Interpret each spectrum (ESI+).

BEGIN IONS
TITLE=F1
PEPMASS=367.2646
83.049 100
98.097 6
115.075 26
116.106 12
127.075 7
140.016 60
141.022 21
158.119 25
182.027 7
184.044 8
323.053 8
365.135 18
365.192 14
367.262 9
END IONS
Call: Small ions: 127.075 C7H11O2+, 83.049 C5H7O+. Eluted at 3.0 min.

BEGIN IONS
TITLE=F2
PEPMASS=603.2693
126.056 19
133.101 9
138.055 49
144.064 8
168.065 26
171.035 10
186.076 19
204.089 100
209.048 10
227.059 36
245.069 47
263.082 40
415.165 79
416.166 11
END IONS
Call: Small ions: 138.055 C7H8NO2+, 133.101 C10H13+. Eluted at 3.0 min.

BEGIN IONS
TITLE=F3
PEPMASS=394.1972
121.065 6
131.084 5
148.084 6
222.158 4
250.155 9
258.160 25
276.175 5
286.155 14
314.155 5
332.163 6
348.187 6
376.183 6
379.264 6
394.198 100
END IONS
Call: Tentative composition C19H28N3O6+. Eluted at 3.1 min.

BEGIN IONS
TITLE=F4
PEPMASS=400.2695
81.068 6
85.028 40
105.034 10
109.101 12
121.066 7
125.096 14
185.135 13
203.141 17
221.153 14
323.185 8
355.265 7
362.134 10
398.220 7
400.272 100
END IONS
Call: Small ions: 125.096 C8H13O+, 109.101 C8H13+, 85.028 C4H5O2+. Eluted at 3.3 min.

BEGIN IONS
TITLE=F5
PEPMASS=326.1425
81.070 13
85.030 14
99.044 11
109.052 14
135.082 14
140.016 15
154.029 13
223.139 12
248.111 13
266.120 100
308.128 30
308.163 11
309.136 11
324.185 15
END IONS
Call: Precursor loses C2H4O2 to 266.120. Small ions: 99.044 C5H7O2+. Tentative formulas, best first: C16H24NO4S+, score 0.17. Eluted at 3.3 min.

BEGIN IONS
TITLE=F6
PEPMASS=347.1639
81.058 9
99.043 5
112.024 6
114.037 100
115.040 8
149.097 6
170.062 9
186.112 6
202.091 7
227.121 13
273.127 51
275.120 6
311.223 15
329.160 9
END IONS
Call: C15H27N2O5S+; most likely C15H26N2O5S as [M+H]+. No structure assigned. Eluted at 3.4 min.
Peak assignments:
  m/z 99.043 C5H7O2+
  m/z 112.024 CH6NO5+
  m/z 114.037 C5H8NS+
  m/z 186.112 C9H16NO3+
  m/z 227.121 C11H19N2OS+
  m/z 273.127 C12H21N2O3S+ (loss of C3H6O2)

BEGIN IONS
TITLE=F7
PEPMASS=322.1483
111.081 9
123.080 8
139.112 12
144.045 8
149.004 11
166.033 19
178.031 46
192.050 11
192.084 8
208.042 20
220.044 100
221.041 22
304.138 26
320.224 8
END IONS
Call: Precursor loses H2O to 304.138. Small ions: 139.112 C9H15O+. Eluted at 3.4 min.

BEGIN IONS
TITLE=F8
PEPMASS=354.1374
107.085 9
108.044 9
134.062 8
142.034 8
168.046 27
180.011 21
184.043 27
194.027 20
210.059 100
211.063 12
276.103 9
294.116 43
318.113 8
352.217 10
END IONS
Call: Precursor loses C2H4O2 to 294.116. Small ions: 108.044 C6H6NO+. Eluted at 3.5 min.

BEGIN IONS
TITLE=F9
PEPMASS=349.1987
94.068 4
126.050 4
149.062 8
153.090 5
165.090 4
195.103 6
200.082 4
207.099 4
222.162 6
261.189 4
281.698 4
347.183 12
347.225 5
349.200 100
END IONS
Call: Composition C18H30NaO5+; not identified further. Another ion of the same compound would help confirm this. Eluted at 4.1 min.

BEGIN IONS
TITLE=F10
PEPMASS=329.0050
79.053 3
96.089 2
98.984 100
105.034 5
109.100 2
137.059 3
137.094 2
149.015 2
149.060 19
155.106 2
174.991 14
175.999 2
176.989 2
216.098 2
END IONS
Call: Tentative formulas, best first: C12H10O9P+, score 0.30. Eluted at 4.3 min.

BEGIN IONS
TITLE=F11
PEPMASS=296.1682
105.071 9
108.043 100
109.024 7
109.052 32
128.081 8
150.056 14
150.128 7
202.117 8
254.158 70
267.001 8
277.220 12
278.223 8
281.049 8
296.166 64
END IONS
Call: Precursor loses C2H2O to 254.158. Small ions: 150.128 C10H16N+. Eluted at 4.8 min.

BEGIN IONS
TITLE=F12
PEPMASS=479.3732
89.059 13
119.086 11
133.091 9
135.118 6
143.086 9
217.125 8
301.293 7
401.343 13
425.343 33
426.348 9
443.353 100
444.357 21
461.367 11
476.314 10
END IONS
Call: C29H51O5+; most likely C29H50O5 as [M+H]+. No structure assigned. This scan alone may not settle the call. Eluted at 5.8 min.
Peak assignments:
  m/z 119.086 C9H11+
  m/z 135.118 C10H15+
  m/z 143.086 C11H11+
  m/z 443.353 C29H47O3+ (loss of 2 H2O)

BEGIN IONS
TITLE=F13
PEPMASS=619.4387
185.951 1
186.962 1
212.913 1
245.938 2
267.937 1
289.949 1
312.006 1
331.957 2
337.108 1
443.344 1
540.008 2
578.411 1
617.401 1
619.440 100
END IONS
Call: Tentative composition C31H64NaO10+. Another ion of the same compound would help confirm this. Eluted at 6.4 min.

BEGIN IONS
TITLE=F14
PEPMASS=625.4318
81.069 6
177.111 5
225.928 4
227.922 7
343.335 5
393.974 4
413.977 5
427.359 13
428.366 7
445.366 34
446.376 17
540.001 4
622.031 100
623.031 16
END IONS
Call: Tentative composition C35H61O9+. Much of the strong signal is not assigned to this ion. Eluted at 6.7 min.

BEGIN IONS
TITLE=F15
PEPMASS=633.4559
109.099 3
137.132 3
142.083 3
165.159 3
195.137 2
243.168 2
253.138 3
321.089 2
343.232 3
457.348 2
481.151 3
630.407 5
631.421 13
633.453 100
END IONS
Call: Small ions: 137.132 C10H17+. Eluted at 6.8 min.

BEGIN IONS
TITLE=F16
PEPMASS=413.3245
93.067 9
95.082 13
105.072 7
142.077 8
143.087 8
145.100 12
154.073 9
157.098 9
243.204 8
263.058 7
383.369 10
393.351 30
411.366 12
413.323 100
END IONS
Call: No annotation. Eluted at 6.9 min.

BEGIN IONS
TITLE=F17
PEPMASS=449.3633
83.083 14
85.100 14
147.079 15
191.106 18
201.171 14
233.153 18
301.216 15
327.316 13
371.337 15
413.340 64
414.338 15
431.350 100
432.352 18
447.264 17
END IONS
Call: Tentative composition C28H49O4+. Eluted at 7.1 min.
Peak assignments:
  m/z 85.100 C6H13+
  m/z 147.079 C10H11O+
  m/z 191.106 C12H15O2+
  m/z 233.153 C15H21O2+
  m/z 413.340 C28H45O2+ (loss of 2 H2O)
  m/z 431.350 C28H47O3+ (loss of H2O)

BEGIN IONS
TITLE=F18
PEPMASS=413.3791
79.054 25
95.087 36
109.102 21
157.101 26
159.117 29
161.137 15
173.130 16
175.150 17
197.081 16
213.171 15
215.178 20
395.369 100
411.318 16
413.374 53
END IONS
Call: Precursor loses H2O to 395.369. Small ions: 159.117 C12H15+, 157.101 C12H13+, 79.054 C6H7+. Eluted at 7.2 min.

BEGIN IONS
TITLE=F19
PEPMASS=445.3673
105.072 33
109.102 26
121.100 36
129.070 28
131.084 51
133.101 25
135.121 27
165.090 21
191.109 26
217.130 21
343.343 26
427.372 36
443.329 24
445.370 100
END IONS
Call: Tentative composition C29H49O3+. Much of the strong signal is not assigned to this ion. Eluted at 7.5 min.

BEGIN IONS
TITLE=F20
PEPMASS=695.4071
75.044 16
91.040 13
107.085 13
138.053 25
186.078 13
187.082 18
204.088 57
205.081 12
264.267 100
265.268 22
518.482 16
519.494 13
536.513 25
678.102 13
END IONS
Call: Small ions: 75.044 C3H7O2+. Eluted at 7.6 min.

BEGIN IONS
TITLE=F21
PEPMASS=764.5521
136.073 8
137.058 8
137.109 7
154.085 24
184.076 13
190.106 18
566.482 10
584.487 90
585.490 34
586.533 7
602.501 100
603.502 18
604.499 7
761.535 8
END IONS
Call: Precursor loses C6H12O6 to 584.487. Eluted at 7.7 min.

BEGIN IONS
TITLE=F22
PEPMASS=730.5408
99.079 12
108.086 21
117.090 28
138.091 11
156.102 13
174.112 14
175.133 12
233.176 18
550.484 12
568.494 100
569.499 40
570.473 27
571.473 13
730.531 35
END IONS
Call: Small ions: 174.112 C8H16NO3+, 156.102 C8H14NO2+, 138.091 C8H12NO+. Eluted at 8.2 min.

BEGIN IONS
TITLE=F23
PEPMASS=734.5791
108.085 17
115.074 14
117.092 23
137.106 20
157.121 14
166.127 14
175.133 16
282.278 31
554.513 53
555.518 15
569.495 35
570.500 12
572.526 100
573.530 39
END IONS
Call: C40H80NO10+; most likely C40H79NO10 as [M+H]+. No structure assigned. Eluted at 8.3 min.
Peak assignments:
  m/z 115.074 C6H11O2+
  m/z 175.133 C9H19O3+
  m/z 282.278 C18H36NO+
  m/z 554.513 C34H68NO4+
  m/z 572.526 C34H70NO5+

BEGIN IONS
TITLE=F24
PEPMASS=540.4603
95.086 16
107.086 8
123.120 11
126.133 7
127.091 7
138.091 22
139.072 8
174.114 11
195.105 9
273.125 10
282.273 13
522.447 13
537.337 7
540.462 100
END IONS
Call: Small ions: 95.086 C7H11+. Eluted at 8.3 min.

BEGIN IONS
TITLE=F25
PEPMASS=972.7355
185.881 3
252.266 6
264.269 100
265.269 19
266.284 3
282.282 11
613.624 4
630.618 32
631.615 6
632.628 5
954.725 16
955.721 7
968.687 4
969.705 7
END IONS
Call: Precursor loses H2O to 954.725. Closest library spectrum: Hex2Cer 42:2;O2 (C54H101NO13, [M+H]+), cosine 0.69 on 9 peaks; too weak to name it. Eluted at 8.6 min.

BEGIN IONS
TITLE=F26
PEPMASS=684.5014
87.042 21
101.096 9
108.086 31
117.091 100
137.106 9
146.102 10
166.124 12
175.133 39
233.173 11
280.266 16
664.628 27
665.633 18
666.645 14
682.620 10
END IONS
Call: Small ions: 117.091 C6H13O2+, 101.096 C6H13O+. Eluted at 9.0 min.

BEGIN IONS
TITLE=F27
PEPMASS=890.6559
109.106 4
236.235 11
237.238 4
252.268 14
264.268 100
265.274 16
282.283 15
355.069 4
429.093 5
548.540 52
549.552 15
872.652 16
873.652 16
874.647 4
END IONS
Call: A weak lead: Hex2Cer 36:1;O2, C48H91NO13, [M+H]+. This scan alone may not settle the call. Eluted at 9.1 min.
Peak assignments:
  m/z 252.268 C17H34N+
  m/z 264.268 C18H34N+
  m/z 548.540 C36H70NO2+
  m/z 873.652 C48H91NO12+•

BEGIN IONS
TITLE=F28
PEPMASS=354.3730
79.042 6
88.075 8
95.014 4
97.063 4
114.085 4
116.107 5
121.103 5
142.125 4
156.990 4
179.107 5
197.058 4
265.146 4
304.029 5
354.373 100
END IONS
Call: Tentative composition C23H48NO+. Eluted at 9.1 min.

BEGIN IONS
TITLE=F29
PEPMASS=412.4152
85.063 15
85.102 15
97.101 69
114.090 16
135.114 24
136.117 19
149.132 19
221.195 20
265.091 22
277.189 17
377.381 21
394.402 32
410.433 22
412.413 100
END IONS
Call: Tentative composition C26H54NO2+. Much of the strong signal is not assigned to this ion. Eluted at 9.5 min.

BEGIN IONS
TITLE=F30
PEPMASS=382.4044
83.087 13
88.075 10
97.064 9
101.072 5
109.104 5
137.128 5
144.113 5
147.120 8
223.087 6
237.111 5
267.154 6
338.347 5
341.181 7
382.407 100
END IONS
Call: Small ions: 144.113 C6H14N3O+. Eluted at 9.8 min.

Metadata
Source: Homo sapiens
Acquired on: maXis
Recent antibiotic use: <1 month
Material: stool
Extract: ethanol extraction
Dataset: CMI - UVA Fecal Metabolomics 10.11.2018
Keywords: CMI, GNPS, Fecal, Metabolomics
